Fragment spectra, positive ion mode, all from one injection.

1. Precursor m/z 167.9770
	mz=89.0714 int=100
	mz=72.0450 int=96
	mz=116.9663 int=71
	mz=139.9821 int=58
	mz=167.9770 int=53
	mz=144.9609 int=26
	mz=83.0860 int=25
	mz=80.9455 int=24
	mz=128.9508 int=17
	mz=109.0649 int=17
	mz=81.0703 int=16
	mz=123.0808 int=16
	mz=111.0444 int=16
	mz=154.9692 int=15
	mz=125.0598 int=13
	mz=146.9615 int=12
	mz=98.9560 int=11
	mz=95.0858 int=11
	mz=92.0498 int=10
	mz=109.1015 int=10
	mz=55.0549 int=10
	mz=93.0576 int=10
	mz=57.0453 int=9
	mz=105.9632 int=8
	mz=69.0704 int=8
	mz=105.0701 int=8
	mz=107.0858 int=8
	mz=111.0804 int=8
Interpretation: Mass differences fit CO to 139.9821. No formula scored well. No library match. Eluted at 1.3 min.

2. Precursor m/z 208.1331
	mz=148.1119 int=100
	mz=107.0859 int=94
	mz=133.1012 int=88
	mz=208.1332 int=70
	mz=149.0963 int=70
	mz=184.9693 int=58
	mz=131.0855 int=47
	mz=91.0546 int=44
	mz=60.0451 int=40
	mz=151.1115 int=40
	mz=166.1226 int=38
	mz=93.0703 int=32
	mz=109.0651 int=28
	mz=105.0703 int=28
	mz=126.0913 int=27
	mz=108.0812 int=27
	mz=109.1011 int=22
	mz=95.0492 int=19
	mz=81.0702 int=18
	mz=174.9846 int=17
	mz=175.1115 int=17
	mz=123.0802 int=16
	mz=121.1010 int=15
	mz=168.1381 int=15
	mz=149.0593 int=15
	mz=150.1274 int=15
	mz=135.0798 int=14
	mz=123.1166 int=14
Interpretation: Ion formula probably C12H18NO2+. (p = 0.78). Eluted at 1.3 min.
Peak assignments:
- 60.0451: C2H6NO+
- 81.0702: C6H9+
- 91.0546: C7H7+
- 93.0703: C7H9+
- 95.0492: C6H7O+
- 105.0703: C8H9+
- 107.0859: C8H11+
- 108.0812: C7H10N+
- 109.0651: C7H9O+
- 109.1011: C8H13+
- 123.0802: C8H11O+
- 126.0913: C7H12NO+
- 135.0798: C9H11O+
- 148.1119: C10H14N+
- 149.0593: C9H9O2+
- 149.0963: C10H13O+
- 150.1274: C10H16N+
- 151.1115: C10H15O+
- 166.1226: C10H16NO+
- 208.1332: C12H18NO2+ (precursor)

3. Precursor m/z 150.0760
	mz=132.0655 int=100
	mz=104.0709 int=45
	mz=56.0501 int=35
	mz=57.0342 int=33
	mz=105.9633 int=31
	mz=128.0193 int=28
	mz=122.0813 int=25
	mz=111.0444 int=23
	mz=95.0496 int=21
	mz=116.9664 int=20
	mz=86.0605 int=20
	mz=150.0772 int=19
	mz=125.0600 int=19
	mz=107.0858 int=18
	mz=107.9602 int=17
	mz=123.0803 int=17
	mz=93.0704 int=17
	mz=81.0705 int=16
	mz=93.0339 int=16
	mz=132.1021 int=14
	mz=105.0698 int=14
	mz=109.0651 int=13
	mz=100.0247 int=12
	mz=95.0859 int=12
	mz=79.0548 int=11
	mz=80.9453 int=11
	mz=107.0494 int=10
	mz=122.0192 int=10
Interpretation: C5H12NO4+; most likely C5H11NO4 as [M+H]+. No structure assigned. Some main peaks are unassigned, so the spectrum may be mixed. Eluted at 1.3 min.

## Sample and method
Source given for the study: environmental samples
MS platform: Q Exactive HF
Preparation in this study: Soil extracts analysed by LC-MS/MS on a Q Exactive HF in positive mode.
Setting: forest
Method: positive mode LC-MS/MS, Q Exactive HF
Material: forest soil
Study: Tuebingen Forest Soil Meta-Metabolome
Accession: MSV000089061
